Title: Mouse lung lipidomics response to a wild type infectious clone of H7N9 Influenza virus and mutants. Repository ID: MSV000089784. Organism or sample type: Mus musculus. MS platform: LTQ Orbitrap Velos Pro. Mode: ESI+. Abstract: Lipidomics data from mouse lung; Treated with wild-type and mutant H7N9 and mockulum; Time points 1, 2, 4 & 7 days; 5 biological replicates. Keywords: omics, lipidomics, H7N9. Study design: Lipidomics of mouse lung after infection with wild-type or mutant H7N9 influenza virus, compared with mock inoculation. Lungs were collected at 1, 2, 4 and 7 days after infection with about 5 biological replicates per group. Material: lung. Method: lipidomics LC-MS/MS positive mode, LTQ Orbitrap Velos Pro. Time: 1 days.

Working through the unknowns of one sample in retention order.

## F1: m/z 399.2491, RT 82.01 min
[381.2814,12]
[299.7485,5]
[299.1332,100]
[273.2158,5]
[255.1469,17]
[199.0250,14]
Ion formula C18H40O7P+; adduct and structure open. A better scan would help confirm this. Much of the strong signal is not assigned to this ion.

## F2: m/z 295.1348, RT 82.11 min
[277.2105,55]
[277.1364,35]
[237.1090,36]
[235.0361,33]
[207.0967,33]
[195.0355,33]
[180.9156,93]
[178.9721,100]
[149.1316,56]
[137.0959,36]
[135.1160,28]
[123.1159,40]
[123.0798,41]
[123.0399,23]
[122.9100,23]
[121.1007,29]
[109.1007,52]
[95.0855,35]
Reads as siloxane background ion. A better scan would help confirm this. Estimated probability 0.93.

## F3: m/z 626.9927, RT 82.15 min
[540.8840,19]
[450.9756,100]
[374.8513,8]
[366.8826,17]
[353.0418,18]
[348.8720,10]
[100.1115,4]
Reads as inorganic or metal-containing ion. Estimated probability 0.80.

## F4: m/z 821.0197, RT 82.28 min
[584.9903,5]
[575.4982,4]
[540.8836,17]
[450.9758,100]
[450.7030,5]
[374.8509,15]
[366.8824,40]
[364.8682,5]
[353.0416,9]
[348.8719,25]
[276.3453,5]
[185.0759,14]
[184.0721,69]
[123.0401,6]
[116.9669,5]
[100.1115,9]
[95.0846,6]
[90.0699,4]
Low-mass fragments fit 100.1115 C6H14N+, 95.0846 C7H11+. No confident formula. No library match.

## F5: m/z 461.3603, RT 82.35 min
[387.1690,8]
[269.1379,5]
[255.1192,16]
[195.0978,6]
[181.0824,5]
[149.0226,100] "C8H5O3+"
[123.0411,7]
[100.1119,10]
Tentative composition C29H49O4+. Another ion of the same compound would help confirm this. Estimated probability 0.67.

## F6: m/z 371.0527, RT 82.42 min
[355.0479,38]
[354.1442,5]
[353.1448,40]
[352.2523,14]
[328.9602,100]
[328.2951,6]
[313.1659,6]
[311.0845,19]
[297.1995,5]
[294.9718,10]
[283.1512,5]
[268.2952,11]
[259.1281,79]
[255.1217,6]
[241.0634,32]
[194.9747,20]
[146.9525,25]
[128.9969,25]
Reads as metal adduct ion. A better scan would help confirm this. Estimated probability 0.76.

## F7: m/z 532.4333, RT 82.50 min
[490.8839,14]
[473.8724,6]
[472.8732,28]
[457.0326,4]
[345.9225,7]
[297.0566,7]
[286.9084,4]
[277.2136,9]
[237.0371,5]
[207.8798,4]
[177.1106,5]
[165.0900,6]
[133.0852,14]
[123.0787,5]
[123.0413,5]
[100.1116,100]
Low-mass fragments fit 133.0852 C6H13O3+, 100.1116 C6H14N+. Candidate ion formulas, none certain: C33H58NO4+ (score 0.47, explains 36%). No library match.

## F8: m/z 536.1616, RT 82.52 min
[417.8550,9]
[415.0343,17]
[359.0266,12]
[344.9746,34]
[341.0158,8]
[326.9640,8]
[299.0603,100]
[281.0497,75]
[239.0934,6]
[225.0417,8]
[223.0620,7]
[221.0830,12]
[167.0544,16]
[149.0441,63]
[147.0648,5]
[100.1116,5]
Low-mass fragments fit 149.0441 C5H9O5+, 100.1116 C6H14N+. No confident formula. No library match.
